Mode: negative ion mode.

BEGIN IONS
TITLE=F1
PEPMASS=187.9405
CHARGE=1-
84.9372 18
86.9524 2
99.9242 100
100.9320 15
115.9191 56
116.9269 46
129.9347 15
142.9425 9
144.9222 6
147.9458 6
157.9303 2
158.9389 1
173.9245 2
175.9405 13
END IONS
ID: Likely inorganic or metal-containing ion. Estimated probability 0.80. RT = 500 s Collision energy 30.

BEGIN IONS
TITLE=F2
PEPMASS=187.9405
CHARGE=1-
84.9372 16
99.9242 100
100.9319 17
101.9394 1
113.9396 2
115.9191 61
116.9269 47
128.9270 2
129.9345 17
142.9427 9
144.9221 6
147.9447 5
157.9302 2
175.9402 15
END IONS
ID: Likely inorganic or metal-containing ion. Estimated probability 0.80. RT = 520 s Collision energy 30.

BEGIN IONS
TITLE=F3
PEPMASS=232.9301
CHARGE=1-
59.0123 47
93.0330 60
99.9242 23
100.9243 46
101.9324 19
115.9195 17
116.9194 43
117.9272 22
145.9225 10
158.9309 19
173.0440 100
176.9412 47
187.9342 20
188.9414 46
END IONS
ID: Likely inorganic or metal-containing ion. Estimated probability 0.80. RT = 501 s Collision energy 30.

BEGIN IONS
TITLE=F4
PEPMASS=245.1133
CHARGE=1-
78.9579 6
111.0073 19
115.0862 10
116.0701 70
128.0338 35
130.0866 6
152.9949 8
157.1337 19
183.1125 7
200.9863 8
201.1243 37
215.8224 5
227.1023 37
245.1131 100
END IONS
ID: Tentatively Val-Glu, CC(C)C(N)C(=O)NC(CCC(=O)O)C(=O)O or a related isomer (C10H18N2O5, [M-H]-). Class: Carboxylic acids and derivatives. Estimated probability 0.56. RT = 507 s Collision energy 30.
Peak assignments: 245.1131 C10H17N2O5- (precursor); 227.1023 C10H15N2O4- (loss of H2O); 183.1125 C9H15N2O2- (loss of CH2O3); 157.1337 C8H17N2O- (loss of C2O4); 130.0866 C6H12NO2- (loss of C4H5NO3); 128.0338 C5H6NO3- (loss of C5H11NO2); 116.0701 C5H10NO2- (loss of C5H7NO3); 115.0862 C5H11N2O- (loss of C5H6O4); 111.0073 C5H3O3- (loss of C5H14N2O2)
Chance of each structure for C10H18N2O5 [M-H]-: Val-Glu, CC(C)C(N)C(=O)NC(CCC(=O)O)C(=O)O: 0.56; something else: 0.44

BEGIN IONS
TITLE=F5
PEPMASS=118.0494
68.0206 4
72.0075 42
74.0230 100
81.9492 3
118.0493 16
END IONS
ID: Ion C4H8NO3-, likely [M-H]- of C4H9NO3; structure open. This scan alone may not settle the call. Estimated probability 0.85. RT = 502 s Collision energy 30.
Peak assignments: 118.0493 C4H8NO3- (precursor); 74.0230 C2H4NO2- (loss of C2H4O); 72.0075 C2H2NO2- (loss of C2H6O)
Chance of each structure for C4H9NO3 [M-H]-: threonine, CC(O)C(N)C(=O)O: 0.33; 2,3-dihydroxybutanamide, CC(O)C(O)C(N)=O: 0.14; O-methylserine, COCC(N)C(=O)O: 0.08; something else: 0.45

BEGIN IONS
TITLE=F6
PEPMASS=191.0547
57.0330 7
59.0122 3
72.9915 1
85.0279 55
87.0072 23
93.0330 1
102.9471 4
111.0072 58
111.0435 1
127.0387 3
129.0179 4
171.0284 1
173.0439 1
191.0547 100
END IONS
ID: [M-H]- of C7H12O6; probably Quinic acid, O=C(O)C1(O)CC(O)C(O)C(O)C1 or a near isomer. Estimated probability 0.87. The spectrum may be mixed. RT = 522 s Collision energy 30.
Peak assignments: 191.0547 C7H11O6- (precursor); 129.0179 C5H5O4- (loss of C2H6O2); 127.0387 C6H7O3- (loss of CH2O2 + H2O); 111.0072 C5H3O3- (loss of C2H8O3); 87.0072 C3H3O3- (loss of C4H8O3); 85.0279 C4H5O2- (loss of C3H6O4); 59.0122 C2H3O2- (loss of C5H8O4); 57.0330 C3H5O- (loss of C4H6O5)
Chance of each structure for C7H12O6 [M-H]-: Quinic acid, O=C(O)C1(O)CC(O)C(O)C(O)C1: 0.24; something else: 0.76

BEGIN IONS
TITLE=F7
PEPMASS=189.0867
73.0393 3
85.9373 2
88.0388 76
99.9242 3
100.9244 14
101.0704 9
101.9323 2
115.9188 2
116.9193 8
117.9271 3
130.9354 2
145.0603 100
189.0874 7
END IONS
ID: Tentatively H-thr-ala-oh, CC(NC(=O)C(N)C(C)O)C(=O)O or a related isomer (C7H14N2O4, [M-H]-). Estimated probability 0.57. RT = 516 s Collision energy 30.
Peak assignments: 189.0874 C7H13N2O4- (precursor); 145.0603 C5H9N2O3- (loss of C2H4O); 101.0704 C4H9N2O- (loss of C3H4O3); 88.0388 C3H6NO2- (loss of C4H7NO2)
Chance of each structure for C7H14N2O4 [M-H]-: H-thr-ala-oh, CC(NC(=O)C(N)C(C)O)C(=O)O: 0.57; something else: 0.43

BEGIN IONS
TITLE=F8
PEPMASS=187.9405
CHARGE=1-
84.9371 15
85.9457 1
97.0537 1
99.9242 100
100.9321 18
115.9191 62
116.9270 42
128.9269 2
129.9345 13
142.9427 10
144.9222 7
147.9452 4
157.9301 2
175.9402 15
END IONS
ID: Likely inorganic or metal-containing ion. Estimated probability 0.80. RT = 523 s Collision energy 30.

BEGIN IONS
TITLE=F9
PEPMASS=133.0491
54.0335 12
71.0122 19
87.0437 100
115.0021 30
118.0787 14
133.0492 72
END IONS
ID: Tentative composition C5H9O4-. Estimated probability 0.89. RT = 502 s Collision energy 30.
Peak assignments: 133.0492 C5H9O4- (precursor); 87.0437 C4H7O2- (loss of CH2O2); 71.0122 C3H3O2- (loss of C2H6O2)

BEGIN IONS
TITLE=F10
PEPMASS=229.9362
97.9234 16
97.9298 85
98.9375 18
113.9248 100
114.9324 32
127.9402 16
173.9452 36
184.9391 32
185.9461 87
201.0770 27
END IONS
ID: Likely inorganic or metal-containing ion. Estimated probability 0.80. RT = 515 s Collision energy 30.

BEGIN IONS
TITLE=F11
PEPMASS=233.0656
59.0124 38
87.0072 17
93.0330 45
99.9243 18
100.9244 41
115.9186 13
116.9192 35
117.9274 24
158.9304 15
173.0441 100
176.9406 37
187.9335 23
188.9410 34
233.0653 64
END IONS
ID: The ion is C9H13O7-. The spectrum may be mixed. RT = 501 s Collision energy 30.

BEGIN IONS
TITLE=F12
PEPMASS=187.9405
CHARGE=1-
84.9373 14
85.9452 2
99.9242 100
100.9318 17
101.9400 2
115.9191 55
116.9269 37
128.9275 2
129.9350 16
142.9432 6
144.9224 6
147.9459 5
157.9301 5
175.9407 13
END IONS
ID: Likely inorganic or metal-containing ion. Estimated probability 0.80. RT = 517 s Collision energy 30.

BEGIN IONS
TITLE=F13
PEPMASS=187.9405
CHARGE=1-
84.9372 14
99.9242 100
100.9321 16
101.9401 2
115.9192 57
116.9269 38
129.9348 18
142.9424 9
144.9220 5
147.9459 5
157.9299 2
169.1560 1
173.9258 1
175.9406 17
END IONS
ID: Likely inorganic or metal-containing ion. Estimated probability 0.80. RT = 506 s Collision energy 30.

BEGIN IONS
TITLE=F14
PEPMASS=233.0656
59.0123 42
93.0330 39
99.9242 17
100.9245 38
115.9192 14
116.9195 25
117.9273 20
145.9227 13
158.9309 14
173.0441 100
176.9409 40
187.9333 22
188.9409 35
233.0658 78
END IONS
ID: The ion is C9H13O7-. The spectrum may be mixed. RT = 504 s Collision energy 30.

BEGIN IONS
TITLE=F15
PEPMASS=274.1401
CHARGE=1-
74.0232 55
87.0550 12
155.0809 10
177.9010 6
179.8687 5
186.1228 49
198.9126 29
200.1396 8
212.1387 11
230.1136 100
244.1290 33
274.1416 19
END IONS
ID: The ion is C11H20N3O5-. Class: Carboxylic acids and derivatives. Possibly formed in the source. Estimated probability 1.00. RT = 510 s Collision energy 30.
Peak assignments: 244.1290 C10H18N3O4- (loss of CH2O); 212.1387 C10H18N3O2- (loss of CH2O3); 186.1228 C8H16N3O2- (loss of C3H4O3); 155.0809 C7H11N2O2- (loss of C4H9NO3); 87.0550 C3H7N2O- (loss of C8H13NO4); 74.0232 C2H4NO2-

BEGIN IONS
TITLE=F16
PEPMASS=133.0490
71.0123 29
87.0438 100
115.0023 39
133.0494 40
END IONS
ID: Tentative composition C5H9O4-. Estimated probability 0.89. RT = 509 s Collision energy 30.
Peak assignments: 133.0494 C5H9O4- (precursor); 87.0438 C4H7O2- (loss of CH2O2); 71.0123 C3H3O2- (loss of C2H6O2)

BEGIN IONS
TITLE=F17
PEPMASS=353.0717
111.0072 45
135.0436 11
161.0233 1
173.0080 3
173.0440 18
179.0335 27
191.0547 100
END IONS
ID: Tentative composition C12H17O12-. Estimated probability 0.79. The spectrum may be mixed. RT = 521 s Collision energy 30.
Peak assignments: 191.0547 C7H11O6- (loss of C5H6O6); 179.0335 C9H7O4- (loss of C3H10O8); 173.0440 C7H9O5- (loss of C5H8O7); 135.0436 C8H7O2-; 111.0072 C5H3O3-

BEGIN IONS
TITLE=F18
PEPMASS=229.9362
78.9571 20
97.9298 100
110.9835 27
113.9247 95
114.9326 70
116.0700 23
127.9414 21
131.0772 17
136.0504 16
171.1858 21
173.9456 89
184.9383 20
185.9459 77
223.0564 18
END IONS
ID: Likely inorganic or metal-containing ion. Estimated probability 0.80. RT = 503 s Collision energy 30.

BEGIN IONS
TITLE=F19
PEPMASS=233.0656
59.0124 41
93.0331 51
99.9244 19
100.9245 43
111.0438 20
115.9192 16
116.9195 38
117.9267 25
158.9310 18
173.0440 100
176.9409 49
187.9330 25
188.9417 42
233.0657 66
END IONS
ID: The ion is C9H13O7-. Much of the strong signal is not assigned to this ion. The spectrum may be mixed. RT = 508 s Collision energy 30.

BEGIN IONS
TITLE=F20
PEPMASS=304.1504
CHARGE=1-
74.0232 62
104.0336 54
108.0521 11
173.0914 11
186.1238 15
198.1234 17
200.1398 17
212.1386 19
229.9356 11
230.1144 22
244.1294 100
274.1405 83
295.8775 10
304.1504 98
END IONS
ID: The ion is C12H22N3O6-. Estimated probability 1.00. RT = 520 s Collision energy 30.
Peak assignments: 304.1504 C12H22N3O6- (precursor); 274.1405 C11H20N3O5- (loss of CH2O); 212.1386 C10H18N3O2- (loss of C2H4O4); 198.1234 C9H16N3O2- (loss of C3H6O4); 186.1238 C8H16N3O2- (loss of C4H6O4); 173.0914 C7H13N2O3- (loss of C5H9NO3); 104.0336 C3H6NO3-; 74.0232 C2H4NO2-

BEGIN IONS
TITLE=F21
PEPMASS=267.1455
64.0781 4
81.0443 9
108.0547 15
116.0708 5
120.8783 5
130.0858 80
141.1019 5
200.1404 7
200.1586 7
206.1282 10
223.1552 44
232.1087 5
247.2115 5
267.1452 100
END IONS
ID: Tentatively Histidinyl-Isoleucine, CCC(C)C(NC(=O)C(N)Cc1c[nH]cn1)C(=O)O or a related isomer (C12H20N4O3, [M-H]-). Class: Carboxylic acids and derivatives. Estimated probability 0.57. RT = 498 s Collision energy 30.
Peak assignments: 267.1452 C12H19N4O3- (precursor); 232.1087 C12H14N3O2- (loss of H2O + NH3); 223.1552 C11H19N4O- (loss of CO2); 206.1282 C11H16N3O- (loss of CH3NO2); 141.1019 C7H13N2O- (loss of C5H6N2O2); 130.0858 C6H12NO2- (loss of C6H7N3O); 116.0708 C5H10NO2- (loss of C7H9N3O); 108.0547 C5H6N3- (loss of C7H13NO3); 81.0443 C4H5N2- (loss of C8H14N2O3)
Chance of each structure for C12H20N4O3 [M-H]-: Histidinyl-Leucine, CC(C)CC(NC(=O)C(N)Cc1c[nH]cn1)C(=O)O: 0.11; Histidinyl-Isoleucine, CCC(C)C(NC(=O)C(N)Cc1c[nH]cn1)C(=O)O: 0.08; something else: 0.81

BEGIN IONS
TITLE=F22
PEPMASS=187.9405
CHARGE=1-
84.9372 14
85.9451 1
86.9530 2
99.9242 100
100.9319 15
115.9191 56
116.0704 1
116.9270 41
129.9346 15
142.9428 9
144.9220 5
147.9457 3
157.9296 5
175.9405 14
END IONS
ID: Likely inorganic or metal-containing ion. Estimated probability 0.80. RT = 503 s Collision energy 30.

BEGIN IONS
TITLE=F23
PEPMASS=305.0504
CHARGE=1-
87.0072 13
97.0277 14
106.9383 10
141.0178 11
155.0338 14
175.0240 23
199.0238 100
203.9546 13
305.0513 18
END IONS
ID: Tentatively Quinic acid, O=C(O)C1(O)CC(O)C(O)C(O)C1 (C7H12O6, [M+CF3COO]-). Another ion of the same compound would help confirm this. Estimated probability 0.62. RT = 515 s Collision energy 30.
Peak assignments: 97.0277 C5H5O2-; 87.0072 C3H3O3-

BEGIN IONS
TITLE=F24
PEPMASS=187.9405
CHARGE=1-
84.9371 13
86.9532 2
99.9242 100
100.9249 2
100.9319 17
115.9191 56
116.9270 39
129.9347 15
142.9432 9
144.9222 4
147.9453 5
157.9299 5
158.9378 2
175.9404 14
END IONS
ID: Likely inorganic or metal-containing ion. Estimated probability 0.80. RT = 513 s Collision energy 30.

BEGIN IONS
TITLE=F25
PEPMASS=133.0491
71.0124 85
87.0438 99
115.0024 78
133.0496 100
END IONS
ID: Tentative composition C5H9O4-. Estimated probability 0.89. The spectrum may be mixed. RT = 512 s Collision energy 30.
Peak assignments: 133.0496 C5H9O4- (precursor); 87.0438 C4H7O2- (loss of CH2O2); 71.0124 C3H3O2- (loss of C2H6O2)

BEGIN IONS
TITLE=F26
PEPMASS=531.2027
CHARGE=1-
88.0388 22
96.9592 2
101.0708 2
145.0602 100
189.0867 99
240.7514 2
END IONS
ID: Small ions: 88.0388 C3H6NO2-. Tentative formulas, best first: C19H35N2O15- (91% of fragment height). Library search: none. RT = 516 s Collision energy 30.

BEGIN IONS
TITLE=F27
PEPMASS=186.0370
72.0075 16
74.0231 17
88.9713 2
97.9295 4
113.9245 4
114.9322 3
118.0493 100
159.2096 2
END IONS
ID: Small ions: 118.0493 C4H8NO3-, 74.0231 C2H4NO2-, 72.0075 C2H2NO2-. No formula scored well. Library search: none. RT = 506 s Collision energy 30.

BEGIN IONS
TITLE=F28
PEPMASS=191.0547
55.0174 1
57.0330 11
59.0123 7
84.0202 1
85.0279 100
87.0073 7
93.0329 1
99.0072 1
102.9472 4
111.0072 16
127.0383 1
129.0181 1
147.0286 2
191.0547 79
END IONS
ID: [M-H]- of C7H12O6, probably Quinic acid, O=C(O)C1(O)CC(O)C(O)C(O)C1. Estimated probability 0.81. The spectrum may be mixed. RT = 498 s Collision energy 30.
Peak assignments: 191.0547 C7H11O6- (precursor); 111.0072 C5H3O3- (loss of C2H8O3); 87.0073 C3H3O3- (loss of C4H8O3); 85.0279 C4H5O2- (loss of C3H6O4); 59.0123 C2H3O2- acetate or sugar cross-ring ion; 57.0330 C3H5O- (loss of C4H6O5)
Chance of each structure for C7H12O6 [M-H]-: Quinic acid, O=C(O)C1(O)CC(O)C(O)C(O)C1: 0.81; something else: 0.19

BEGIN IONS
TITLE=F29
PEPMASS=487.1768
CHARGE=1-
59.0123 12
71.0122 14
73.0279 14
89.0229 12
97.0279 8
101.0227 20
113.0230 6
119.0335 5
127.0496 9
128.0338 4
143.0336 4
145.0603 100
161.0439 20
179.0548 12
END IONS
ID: Small ions: 113.0230 C5H5O3-, 89.0229 C3H5O3-, 73.0279 C3H5O2-, 71.0122 C3H3O2-, 59.0123 C2H3O2-. Tentative formulas, best first: C17H31N2O14- (100% of fragment height). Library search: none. RT = 525 s Collision energy 30.

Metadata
Organism or sample type: Homo sapiens
MS platform: Thermo Q Exactive Plus Orbitrap
Run details: material: jejunum lumen supernatant; time: time point 8; method: HILIC, negative mode; factor: Time point 8
Title: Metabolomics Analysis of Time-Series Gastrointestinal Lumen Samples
